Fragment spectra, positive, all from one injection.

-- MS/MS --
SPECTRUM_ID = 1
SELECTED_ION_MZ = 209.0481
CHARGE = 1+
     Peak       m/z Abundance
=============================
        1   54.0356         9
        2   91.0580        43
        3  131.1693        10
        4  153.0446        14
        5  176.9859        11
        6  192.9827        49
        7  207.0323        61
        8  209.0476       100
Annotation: Reads as siloxane background ion. Confidence 0.95. Retention time: 0.0 min.

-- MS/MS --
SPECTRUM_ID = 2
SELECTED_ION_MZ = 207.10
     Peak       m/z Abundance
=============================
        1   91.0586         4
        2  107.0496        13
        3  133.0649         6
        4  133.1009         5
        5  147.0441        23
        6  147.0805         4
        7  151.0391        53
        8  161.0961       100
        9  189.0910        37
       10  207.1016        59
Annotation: Low-mass fragments fit 151.0391 C8H7O3+, 133.0649 C9H9O+. No confident formula. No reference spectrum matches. Retention time: 0.0 min.

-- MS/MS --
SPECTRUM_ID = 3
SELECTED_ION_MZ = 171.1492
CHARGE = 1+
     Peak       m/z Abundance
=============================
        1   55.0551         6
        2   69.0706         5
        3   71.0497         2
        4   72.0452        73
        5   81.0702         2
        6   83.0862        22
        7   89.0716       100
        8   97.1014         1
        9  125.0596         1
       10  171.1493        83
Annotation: Low-mass fragments fit 89.0716 C3H9N2O+, 83.0862 C6H11+, 69.0706 C5H9+. No confident formula. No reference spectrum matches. Retention time: 0.0 min.

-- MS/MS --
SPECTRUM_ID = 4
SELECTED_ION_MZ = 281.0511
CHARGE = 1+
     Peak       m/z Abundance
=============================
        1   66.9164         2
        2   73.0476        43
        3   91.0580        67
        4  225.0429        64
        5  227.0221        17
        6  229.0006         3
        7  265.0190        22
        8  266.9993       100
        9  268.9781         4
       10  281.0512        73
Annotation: Reads as siloxane background ion. Confidence 0.95. Retention time: 0.0 min.

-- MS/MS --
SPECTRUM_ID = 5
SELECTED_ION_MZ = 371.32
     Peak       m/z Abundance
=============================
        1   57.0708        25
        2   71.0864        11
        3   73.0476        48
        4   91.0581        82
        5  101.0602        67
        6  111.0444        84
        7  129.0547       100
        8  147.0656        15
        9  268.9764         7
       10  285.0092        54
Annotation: Low-mass fragments fit 147.0656 C6H11O4+, 129.0547 C6H9O3+, 111.0444 C6H7O2+, 101.0602 C5H9O2+. No confident formula. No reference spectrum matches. Retention time: 0.0 min.

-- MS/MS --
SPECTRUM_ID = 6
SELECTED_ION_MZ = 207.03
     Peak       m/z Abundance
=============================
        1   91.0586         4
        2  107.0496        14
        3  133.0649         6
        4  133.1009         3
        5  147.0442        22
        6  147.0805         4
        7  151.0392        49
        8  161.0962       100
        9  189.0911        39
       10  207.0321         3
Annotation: Low-mass fragments fit 151.0392 C8H7O3+. No confident formula. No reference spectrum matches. Retention time: 0.0 min.

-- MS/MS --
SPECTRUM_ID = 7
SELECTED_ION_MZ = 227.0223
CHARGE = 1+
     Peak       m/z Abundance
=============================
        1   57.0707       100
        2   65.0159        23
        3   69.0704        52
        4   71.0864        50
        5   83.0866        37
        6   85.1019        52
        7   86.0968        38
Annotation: Low-mass fragments fit 69.0704 C5H9+. No confident formula. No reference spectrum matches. Retention time: 0.1 min.

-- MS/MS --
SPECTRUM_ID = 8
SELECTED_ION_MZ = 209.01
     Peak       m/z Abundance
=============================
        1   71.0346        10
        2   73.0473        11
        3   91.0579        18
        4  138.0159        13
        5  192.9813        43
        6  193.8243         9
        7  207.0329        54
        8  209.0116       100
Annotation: Reads as siloxane background ion. Confidence 0.95. Retention time: 0.1 min.

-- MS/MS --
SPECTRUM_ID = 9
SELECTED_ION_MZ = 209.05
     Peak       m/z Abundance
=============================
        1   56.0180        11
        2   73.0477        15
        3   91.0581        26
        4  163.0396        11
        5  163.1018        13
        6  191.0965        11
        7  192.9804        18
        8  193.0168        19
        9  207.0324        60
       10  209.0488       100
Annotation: Reads as siloxane background ion. Confidence 0.95. Retention time: 0.1 min.

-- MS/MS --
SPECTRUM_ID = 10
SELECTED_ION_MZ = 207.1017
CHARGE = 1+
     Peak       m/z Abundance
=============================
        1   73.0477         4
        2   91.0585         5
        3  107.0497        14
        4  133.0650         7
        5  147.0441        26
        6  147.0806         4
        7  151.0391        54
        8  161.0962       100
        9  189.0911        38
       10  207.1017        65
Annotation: Low-mass fragments fit 151.0391 C8H7O3+, 133.0650 C9H9O+, 107.0497 C7H7O+. No confident formula. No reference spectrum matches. Retention time: 0.1 min.

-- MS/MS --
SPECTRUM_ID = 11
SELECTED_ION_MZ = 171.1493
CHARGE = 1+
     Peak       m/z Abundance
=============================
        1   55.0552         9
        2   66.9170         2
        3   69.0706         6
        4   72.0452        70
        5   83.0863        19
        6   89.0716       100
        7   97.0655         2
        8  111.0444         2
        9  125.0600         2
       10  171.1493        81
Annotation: Low-mass fragments fit 89.0716 C3H9N2O+, 69.0706 C5H9+. No confident formula. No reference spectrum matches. Retention time: 0.1 min.

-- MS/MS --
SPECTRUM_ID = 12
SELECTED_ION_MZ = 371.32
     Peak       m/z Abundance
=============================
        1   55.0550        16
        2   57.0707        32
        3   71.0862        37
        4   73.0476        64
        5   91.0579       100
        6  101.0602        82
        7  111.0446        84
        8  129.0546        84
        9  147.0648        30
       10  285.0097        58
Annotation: Low-mass fragments fit 129.0546 C6H9O3+, 111.0446 C6H7O2+, 101.0602 C5H9O2+, 71.0862 C5H11+. No confident formula. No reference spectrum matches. Retention time: 0.1 min.

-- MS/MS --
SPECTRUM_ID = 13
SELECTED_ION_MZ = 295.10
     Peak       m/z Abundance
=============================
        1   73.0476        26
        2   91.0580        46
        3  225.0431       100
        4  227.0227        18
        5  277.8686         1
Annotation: Reads as siloxane background ion. Confidence 0.95. Retention time: 0.1 min.

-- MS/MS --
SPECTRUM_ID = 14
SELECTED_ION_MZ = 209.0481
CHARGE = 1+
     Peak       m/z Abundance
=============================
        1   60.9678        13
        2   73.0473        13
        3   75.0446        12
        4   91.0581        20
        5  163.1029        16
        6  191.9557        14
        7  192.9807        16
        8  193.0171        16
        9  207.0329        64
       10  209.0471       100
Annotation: Reads as siloxane background ion. This scan alone may not settle the call. Confidence 0.93. Retention time: 0.1 min.

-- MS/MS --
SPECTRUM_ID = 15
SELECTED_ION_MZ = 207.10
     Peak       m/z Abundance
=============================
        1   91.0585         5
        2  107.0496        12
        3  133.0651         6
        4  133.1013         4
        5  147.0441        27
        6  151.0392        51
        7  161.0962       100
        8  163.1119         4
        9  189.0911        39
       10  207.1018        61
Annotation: Low-mass fragments fit 161.0962 C11H13O+, 151.0392 C8H7O3+. No confident formula. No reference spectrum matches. Retention time: 0.1 min.

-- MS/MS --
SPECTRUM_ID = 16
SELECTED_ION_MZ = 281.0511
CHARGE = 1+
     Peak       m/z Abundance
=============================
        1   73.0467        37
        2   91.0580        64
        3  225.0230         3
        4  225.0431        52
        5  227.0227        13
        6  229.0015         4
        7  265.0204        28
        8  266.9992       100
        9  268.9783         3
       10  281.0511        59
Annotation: Reads as siloxane background ion. Confidence 0.95. Retention time: 0.1 min.

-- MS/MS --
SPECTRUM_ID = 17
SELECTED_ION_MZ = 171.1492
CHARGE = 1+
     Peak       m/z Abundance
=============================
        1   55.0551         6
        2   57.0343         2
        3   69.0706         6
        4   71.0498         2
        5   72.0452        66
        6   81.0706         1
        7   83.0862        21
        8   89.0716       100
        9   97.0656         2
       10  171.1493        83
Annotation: Low-mass fragments fit 89.0716 C3H9N2O+, 83.0862 C6H11+. No confident formula. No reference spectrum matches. Retention time: 0.1 min.

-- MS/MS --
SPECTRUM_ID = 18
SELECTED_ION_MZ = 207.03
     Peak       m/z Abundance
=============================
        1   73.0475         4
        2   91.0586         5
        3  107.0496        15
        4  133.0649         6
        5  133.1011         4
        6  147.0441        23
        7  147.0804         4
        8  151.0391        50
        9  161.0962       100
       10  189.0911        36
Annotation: Low-mass fragments fit 151.0391 C8H7O3+. No confident formula. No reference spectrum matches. Retention time: 0.2 min.

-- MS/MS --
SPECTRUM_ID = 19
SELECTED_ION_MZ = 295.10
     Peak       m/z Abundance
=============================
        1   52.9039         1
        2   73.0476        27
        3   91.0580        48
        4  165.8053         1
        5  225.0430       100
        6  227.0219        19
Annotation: Reads as siloxane background ion. Confidence 0.95. Retention time: 0.2 min.

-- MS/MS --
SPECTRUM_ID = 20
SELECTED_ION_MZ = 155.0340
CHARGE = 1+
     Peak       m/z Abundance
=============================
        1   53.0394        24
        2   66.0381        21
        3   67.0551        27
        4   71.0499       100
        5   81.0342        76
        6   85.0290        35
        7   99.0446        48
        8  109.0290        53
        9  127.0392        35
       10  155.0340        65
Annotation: Low-mass fragments fit 127.0392 C6H7O3+, 109.0290 C6H5O2+, 99.0446 C5H7O2+, 85.0290 C4H5O2+, 81.0342 C5H5O+. No confident formula. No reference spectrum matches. Retention time: 0.2 min.

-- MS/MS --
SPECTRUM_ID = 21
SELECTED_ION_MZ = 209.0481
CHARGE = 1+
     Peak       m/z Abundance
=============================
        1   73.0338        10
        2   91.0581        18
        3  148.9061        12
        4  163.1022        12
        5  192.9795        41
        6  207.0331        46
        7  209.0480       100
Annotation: Reads as siloxane background ion. Confidence 0.95. Retention time: 0.2 min.

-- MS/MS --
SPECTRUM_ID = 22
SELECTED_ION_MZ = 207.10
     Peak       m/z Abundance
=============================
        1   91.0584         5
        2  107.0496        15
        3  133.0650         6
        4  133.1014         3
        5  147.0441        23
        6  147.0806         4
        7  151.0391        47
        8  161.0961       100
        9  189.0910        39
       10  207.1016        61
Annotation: Low-mass fragments fit 151.0391 C8H7O3+, 133.0650 C9H9O+, 107.0496 C7H7O+. No confident formula. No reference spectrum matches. Retention time: 0.2 min.

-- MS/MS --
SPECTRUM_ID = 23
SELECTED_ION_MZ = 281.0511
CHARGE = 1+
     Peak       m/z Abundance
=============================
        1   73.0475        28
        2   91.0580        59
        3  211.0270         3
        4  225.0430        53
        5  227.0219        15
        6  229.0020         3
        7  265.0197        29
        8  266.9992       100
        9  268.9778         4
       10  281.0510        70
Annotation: Reads as siloxane background ion. Confidence 0.95. Retention time: 0.2 min.

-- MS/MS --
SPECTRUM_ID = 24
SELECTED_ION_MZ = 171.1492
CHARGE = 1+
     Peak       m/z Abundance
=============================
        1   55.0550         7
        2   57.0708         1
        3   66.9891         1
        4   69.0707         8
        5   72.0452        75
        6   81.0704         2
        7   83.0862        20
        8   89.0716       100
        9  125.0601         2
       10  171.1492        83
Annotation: Low-mass fragments fit 89.0716 C3H9N2O+, 83.0862 C6H11+. No confident formula. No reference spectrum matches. Retention time: 0.2 min.

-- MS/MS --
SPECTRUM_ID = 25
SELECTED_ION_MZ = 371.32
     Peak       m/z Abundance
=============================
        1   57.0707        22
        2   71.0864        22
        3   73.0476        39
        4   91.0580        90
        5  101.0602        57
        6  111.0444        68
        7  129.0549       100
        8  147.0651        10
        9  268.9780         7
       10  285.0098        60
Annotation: Low-mass fragments fit 129.0549 C6H9O3+, 111.0444 C6H7O2+, 101.0602 C5H9O2+. No confident formula. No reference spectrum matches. Retention time: 0.2 min.

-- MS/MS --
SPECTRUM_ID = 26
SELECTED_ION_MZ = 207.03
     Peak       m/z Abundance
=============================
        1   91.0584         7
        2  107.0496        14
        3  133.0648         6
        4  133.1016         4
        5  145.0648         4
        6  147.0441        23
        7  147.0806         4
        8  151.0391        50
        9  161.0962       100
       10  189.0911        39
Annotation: Low-mass fragments fit 151.0391 C8H7O3+. No confident formula. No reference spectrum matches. Retention time: 0.2 min.

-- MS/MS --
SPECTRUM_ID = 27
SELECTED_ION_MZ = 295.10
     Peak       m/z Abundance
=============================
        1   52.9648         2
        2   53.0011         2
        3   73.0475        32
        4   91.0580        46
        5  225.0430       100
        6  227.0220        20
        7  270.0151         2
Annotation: Reads as siloxane background ion. Confidence 0.95. Retention time: 0.2 min.

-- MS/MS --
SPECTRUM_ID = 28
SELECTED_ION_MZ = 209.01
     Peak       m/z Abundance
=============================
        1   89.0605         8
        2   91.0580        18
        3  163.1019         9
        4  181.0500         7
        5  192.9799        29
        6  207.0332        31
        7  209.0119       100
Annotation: Reads as siloxane background ion. Confidence 0.95. Retention time: 0.2 min.

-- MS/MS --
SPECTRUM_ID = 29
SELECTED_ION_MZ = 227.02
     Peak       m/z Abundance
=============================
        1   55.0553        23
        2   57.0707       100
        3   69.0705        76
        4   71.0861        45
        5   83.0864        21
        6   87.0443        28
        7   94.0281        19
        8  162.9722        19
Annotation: Low-mass fragments fit 87.0443 C4H7O2+. No confident formula. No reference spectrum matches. Retention time: 0.3 min.

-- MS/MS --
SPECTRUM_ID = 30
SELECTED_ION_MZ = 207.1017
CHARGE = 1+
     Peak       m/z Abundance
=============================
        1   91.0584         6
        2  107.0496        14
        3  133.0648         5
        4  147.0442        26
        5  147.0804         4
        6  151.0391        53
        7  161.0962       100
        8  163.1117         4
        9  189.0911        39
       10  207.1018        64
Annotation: Low-mass fragments fit 161.0962 C11H13O+, 151.0391 C8H7O3+, 107.0496 C7H7O+. No confident formula. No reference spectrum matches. Retention time: 0.3 min.

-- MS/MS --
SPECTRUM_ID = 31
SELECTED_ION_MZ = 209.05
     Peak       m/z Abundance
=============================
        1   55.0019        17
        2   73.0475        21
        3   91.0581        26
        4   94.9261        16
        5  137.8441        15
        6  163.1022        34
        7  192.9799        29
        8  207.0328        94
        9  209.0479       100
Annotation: Reads as siloxane background ion. Confidence 0.95. Retention time: 0.3 min.

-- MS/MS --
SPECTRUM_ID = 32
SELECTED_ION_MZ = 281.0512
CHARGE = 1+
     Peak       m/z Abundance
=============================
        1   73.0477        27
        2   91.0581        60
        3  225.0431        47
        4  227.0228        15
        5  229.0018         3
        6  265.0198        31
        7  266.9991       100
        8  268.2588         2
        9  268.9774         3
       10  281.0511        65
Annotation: Reads as siloxane background ion. Confidence 0.95. Retention time: 0.3 min.

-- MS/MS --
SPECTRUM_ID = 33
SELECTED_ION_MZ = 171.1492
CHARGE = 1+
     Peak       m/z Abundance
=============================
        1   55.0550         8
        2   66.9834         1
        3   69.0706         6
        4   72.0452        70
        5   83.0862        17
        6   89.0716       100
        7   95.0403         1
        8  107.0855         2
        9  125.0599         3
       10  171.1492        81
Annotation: Low-mass fragments fit 89.0716 C3H9N2O+, 83.0862 C6H11+. No confident formula. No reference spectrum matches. Retention time: 0.3 min.

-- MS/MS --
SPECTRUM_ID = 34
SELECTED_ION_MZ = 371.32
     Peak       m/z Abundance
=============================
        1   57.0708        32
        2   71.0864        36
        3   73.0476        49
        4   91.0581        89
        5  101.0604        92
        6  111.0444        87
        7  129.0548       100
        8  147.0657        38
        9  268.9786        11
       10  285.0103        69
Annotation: Low-mass fragments fit 147.0657 C6H11O4+, 129.0548 C6H9O3+, 111.0444 C6H7O2+, 101.0604 C5H9O2+. No confident formula. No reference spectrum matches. Retention time: 0.3 min.

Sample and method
Organism or sample type: Penicillium sp.
Mass spectrometer: Q-Exactive Plus
Preparation in this study: Q-Exactive Plus, data-dependent MS2, positive mode.
Sample metadata: medium: potato dextrose broth, SPE-depleted; method: Q-Exactive Plus, ddMS2, positive mode
Data set: Penicillium sp SPE DepletedMedia
